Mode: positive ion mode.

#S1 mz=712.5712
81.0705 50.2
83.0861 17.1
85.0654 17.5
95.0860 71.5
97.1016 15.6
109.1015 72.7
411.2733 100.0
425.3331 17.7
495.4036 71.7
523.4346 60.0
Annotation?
Fragments: 523.4346 C32H59O5+, 495.4036 C30H55O5+, 109.1015 C8H13+, 95.0860 C7H11+, 85.0654 C5H9O+, 81.0705 C6H9+. Best ion formula, uncertain: C41H78NO8+. Estimated probability 0.70. Elutes at 7.5 min.

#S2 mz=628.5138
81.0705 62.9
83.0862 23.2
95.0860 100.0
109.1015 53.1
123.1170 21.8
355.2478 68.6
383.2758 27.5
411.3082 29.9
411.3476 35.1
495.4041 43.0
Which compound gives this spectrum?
Best ion formula, uncertain: C36H70NO7+. Elutes at 7.4 min.

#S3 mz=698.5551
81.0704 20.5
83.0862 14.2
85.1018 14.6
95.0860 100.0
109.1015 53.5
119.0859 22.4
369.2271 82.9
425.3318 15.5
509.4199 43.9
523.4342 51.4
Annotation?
Best ion formula, uncertain: C40H76NO8+. Elutes at 7.4 min.

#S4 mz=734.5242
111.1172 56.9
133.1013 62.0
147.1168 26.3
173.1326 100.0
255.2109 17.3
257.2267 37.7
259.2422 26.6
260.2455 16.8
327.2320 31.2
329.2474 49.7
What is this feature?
Low-mass fragments fit 173.1326 C13H17+, 147.1168 C11H15+, 133.1013 C10H13+, 111.1172 C8H15+. Elutes at 7.4 min.

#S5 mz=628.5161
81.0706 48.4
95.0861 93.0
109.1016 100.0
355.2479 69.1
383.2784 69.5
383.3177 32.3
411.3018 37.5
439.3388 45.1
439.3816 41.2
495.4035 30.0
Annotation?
Main product ions: 355.2479 C20H35O5+, 109.1016 C8H13+, 95.0861 C7H11+. Best ion formula, uncertain: C36H70NO7+. Elutes at 7.5 min.

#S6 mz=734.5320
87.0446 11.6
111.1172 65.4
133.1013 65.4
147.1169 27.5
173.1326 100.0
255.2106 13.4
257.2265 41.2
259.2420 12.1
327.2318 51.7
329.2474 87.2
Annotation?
Tentative formulas, best first: C39H77NO9P+ (95% of fragment height); C41H72N3O8+ (95% of fragment height). If right, neutral C39H76NO9P, [M+H]+. If C39H77NO9P+: main product ions: 329.2474 C22H33O2+, 173.1326 C13H17+, 111.1172 C8H15+. Elutes at 7.6 min.

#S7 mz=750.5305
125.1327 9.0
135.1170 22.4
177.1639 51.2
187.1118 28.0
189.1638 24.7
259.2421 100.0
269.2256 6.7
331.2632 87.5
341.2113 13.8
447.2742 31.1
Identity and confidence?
Low-mass fragments fit 135.1170 C10H15+, 125.1327 C9H17+. Tentative formulas, best first: C46H72NO7+ (97% of fragment height); C39H77NO10P+ (94% of fragment height). Elutes at 7.5 min.

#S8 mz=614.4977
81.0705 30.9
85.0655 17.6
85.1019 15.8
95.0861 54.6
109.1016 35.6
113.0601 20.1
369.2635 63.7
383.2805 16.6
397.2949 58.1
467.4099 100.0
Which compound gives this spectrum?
Best ion formula, uncertain: C35H68NO7+. Elutes at 7.5 min.

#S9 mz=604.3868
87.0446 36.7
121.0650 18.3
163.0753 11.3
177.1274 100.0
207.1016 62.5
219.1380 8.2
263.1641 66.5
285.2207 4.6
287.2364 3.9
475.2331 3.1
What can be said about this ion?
Assigned ions: 263.1641 C16H23O3+, 177.1274 C12H17O+. Likely Cc1cc(CCC(=O)OCCOCCOCCOC(=O)CCc2cc(C)c(O)c(C(C)(C)C)c2)cc(C(C)(C)C)c1O (C34H50O8, [M+NH4]+). Likely class: Benzene and substituted derivatives. Estimated probability 0.84. Elutes at 7.6 min.
Chance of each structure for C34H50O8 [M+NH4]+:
- Cc1cc(CCC(=O)OCCOCCOCCOC(=O)CCc2cc(C)c(O)c(C(C)(C)C)c2)cc(C(C)(C)C)c1O (84%)
- not listed (16%)

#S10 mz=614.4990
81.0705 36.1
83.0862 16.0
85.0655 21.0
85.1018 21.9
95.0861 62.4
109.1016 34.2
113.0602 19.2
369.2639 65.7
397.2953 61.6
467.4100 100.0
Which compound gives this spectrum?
Best ion formula, uncertain: C35H68NO7+. Elutes at 7.5 min.

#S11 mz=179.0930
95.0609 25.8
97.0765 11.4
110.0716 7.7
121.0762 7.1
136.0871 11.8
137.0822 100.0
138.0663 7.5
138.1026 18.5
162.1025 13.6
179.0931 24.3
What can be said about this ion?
Precursor loses C2H2O to 137.0822, HNCO to 136.0871. C8H11N4O+; most likely C8H10N4O as [M+H]+. No structure assigned. Estimated probability 0.81. Elutes at 7.4 min.

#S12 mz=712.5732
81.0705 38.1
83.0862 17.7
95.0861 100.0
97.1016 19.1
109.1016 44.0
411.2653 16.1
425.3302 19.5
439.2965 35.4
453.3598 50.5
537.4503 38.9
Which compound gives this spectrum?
Best ion formula, uncertain: C41H78NO8+. Elutes at 7.4 min.

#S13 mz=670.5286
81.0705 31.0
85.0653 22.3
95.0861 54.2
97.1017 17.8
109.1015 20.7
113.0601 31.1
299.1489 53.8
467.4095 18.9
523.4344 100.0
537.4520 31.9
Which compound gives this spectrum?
Best ion formula, uncertain: C38H72NO8+. Likely class: Glycerolipids. Estimated probability 0.77. Elutes at 7.3 min.

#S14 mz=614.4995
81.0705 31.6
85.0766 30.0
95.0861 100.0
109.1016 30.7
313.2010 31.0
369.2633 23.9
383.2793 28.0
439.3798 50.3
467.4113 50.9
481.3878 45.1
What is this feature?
Best ion formula, uncertain: C35H68NO7+. Elutes at 7.4 min.

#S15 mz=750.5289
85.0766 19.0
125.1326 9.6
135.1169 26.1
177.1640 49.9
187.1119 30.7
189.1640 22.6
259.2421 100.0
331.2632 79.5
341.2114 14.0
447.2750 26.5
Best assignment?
Best ion formula, uncertain: C41H77KNO8+. This ion alone may not settle the call. Estimated probability 0.69. Elutes at 7.4 min.

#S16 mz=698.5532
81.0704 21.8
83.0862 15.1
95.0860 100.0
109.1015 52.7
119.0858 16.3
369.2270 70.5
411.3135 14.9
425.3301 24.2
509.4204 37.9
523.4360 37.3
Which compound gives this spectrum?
Best ion formula, uncertain: C40H76NO8+. Elutes at 7.3 min.

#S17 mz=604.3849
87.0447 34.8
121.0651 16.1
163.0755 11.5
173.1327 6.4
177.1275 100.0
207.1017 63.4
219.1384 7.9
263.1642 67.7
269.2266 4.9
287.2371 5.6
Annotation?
Fragments: 263.1642 C16H23O3+, 207.1017 C12H15O3+, 177.1275 C12H17O+, 87.0447 C4H7O2+. Likely Cc1cc(CCC(=O)OCCOCCOCCOC(=O)CCc2cc(C)c(O)c(C(C)(C)C)c2)cc(C(C)(C)C)c1O (C34H50O8, [M+NH4]+). Likely class: Benzene and substituted derivatives. Estimated probability 0.83. Elutes at 7.5 min.
Chance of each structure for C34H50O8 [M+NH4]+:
- Cc1cc(CCC(=O)OCCOCCOCCOC(=O)CCc2cc(C)c(O)c(C(C)(C)C)c2)cc(C(C)(C)C)c1O (83%)
- not listed (17%)

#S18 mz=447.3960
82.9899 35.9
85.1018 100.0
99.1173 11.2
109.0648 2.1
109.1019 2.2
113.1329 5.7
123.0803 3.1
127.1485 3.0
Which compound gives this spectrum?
Best ion formula, uncertain: C26H56O3P+. Estimated probability 0.56. Elutes at 7.5 min.
Chance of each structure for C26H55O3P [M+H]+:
- ditridecyl hydrogen phosphite, CCCCCCCCCCCCCOP(O)OCCCCCCCCCCCCC (21%)
- didodecyl ethyl phosphite, CCCCCCCCCCCCOP(OCC)OCCCCCCCCCCCC (7%)
- not listed (72%)

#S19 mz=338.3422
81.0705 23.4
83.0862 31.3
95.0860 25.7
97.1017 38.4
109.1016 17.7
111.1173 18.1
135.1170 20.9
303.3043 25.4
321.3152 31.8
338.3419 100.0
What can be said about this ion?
Main product ions: 321.3152 C22H41O+, 97.1017 C7H13+, 83.0862 C6H11+. C22H44NO+; most likely C22H43NO as [M+H]+. No structure assigned. Likely class: Fatty Acyls. Estimated probability 0.98. Elutes at 7.4 min.

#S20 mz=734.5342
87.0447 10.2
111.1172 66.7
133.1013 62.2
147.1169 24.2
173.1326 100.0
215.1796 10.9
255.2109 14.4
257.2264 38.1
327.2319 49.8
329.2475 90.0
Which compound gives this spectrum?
Tentative formulas, best first: C39H77NO9P+ (95% of fragment height); C46H72NO6+ (95% of fragment height). If right, neutral C39H76NO9P, [M+H]+. If C39H77NO9P+: fragments: 329.2475 C22H33O2+, 173.1326 C13H17+. Elutes at 7.5 min.

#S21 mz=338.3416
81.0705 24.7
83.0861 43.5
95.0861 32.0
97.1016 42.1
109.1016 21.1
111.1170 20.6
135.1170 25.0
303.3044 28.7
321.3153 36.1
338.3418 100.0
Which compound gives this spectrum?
Precursor loses NH3 to 321.3153, H2O + NH3 to 303.3044. Fragment formulas: 321.3153 C22H41O+, 97.1016 C7H13+, 95.0861 C7H11+, 83.0861 C6H11+. C22H44NO+; most likely C22H43NO as [M+H]+. No structure assigned. Estimated probability 0.98. Elutes at 7.5 min.

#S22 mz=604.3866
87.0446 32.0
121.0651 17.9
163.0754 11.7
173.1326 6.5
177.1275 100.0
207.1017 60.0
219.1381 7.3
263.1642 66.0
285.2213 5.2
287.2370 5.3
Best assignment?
Likely Cc1cc(CCC(=O)OCCOCCOCCOC(=O)CCc2cc(C)c(O)c(C(C)(C)C)c2)cc(C(C)(C)C)c1O (C34H50O8, [M+NH4]+). Likely class: Benzene and substituted derivatives. Estimated probability 0.83. Elutes at 7.4 min.
Chance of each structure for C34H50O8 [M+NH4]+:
- Cc1cc(CCC(=O)OCCOCCOCCOC(=O)CCc2cc(C)c(O)c(C(C)(C)C)c2)cc(C(C)(C)C)c1O (83%)
- not listed (17%)

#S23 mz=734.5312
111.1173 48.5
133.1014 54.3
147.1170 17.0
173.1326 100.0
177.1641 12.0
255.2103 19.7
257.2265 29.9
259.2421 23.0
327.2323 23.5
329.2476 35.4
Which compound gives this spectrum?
Low-mass fragments fit 173.1326 C13H17+, 147.1170 C11H15+, 133.1014 C10H13+, 111.1173 C8H15+. Elutes at 7.4 min.

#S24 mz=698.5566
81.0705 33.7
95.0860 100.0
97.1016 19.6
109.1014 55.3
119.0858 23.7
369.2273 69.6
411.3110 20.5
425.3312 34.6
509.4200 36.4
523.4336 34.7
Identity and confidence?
Best ion formula, uncertain: C40H76NO8+. Elutes at 7.3 min.

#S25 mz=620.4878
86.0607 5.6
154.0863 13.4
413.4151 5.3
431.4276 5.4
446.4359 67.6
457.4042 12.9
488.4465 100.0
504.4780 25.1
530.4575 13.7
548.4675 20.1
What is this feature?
Precursor loses C5H8O4 to 488.4465. Low-mass fragments fit 86.0607 C4H8NO+. Tentative formulas, best first: C37H66NO6+ (94% of fragment height). Elutes at 7.4 min.

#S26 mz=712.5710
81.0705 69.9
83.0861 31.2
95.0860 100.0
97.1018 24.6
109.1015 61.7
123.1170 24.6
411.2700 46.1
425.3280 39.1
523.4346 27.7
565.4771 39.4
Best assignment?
Best ion formula, uncertain: C41H78NO8+. Elutes at 7.6 min.

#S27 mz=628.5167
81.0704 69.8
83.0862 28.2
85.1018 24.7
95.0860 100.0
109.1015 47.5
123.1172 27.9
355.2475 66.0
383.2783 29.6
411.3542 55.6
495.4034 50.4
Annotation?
Best ion formula, uncertain: C36H70NO7+. Elutes at 7.4 min.

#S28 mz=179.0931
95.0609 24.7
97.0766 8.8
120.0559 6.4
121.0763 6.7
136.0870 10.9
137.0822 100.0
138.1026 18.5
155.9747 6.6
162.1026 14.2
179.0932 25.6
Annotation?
Precursor loses C2H2O to 137.0822, HNCO to 136.0870. C8H11N4O+; most likely C8H10N4O as [M+H]+. No structure assigned. Estimated probability 0.81. Elutes at 7.5 min.

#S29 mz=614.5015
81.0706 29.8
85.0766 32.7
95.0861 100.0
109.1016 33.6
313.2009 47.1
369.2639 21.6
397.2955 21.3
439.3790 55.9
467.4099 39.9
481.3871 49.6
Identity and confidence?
Best ion formula, uncertain: C35H68NO7+. Elutes at 7.4 min.

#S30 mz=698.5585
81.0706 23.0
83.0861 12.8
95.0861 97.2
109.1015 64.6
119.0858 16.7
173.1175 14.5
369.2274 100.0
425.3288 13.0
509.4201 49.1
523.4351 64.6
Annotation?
Fragments: 523.4351 C32H59O5+, 369.2274 C20H33O6+, 95.0861 C7H11+. Best ion formula, uncertain: C40H76NO8+. Elutes at 7.4 min.

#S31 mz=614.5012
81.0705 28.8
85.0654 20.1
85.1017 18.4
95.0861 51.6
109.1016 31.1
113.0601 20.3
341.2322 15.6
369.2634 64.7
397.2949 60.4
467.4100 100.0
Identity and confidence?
Best ion formula, uncertain: C35H68NO7+. Elutes at 7.5 min.

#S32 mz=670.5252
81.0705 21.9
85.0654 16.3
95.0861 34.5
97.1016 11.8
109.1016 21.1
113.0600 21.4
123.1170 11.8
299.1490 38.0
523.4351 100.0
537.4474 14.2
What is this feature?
Best ion formula, uncertain: C38H72NO8+. Elutes at 7.4 min.

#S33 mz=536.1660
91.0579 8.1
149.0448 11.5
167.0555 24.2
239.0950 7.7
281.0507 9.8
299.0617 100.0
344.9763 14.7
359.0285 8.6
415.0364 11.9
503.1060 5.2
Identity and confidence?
Likely siloxane background ion. Estimated probability 0.95. Elutes at 7.5 min.

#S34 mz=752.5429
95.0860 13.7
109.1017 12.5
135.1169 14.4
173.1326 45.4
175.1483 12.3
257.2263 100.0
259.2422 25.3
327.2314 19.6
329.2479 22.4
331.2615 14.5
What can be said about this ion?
Low-mass fragments fit 173.1326 C13H17+, 135.1169 C10H15+, 109.1017 C8H13+, 95.0860 C7H11+. Tentative formulas, best first: C41H74N3O9+ (96% of fragment height). Elutes at 7.3 min.

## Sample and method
MS platform: Q Exactive
Preparation in this study: Culture extracts concentrated by PPL solid-phase extraction; analysed on a Q Exactive LC-MS.
Run type: pooled QC
Data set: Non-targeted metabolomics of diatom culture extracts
